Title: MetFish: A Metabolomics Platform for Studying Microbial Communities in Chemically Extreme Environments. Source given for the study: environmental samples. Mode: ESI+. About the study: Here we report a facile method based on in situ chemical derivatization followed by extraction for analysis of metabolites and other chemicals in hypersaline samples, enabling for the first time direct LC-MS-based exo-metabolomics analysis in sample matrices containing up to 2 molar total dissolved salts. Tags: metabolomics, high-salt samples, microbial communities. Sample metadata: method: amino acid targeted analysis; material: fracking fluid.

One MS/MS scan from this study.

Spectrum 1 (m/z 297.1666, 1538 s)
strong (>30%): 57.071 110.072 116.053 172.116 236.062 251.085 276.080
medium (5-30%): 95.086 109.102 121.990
Fragments with one fitting formula: 110.072 C5H8N3+, 109.102 C8H13+, 95.086 C7H11+, 57.071 C4H9+. No confident formula. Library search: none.
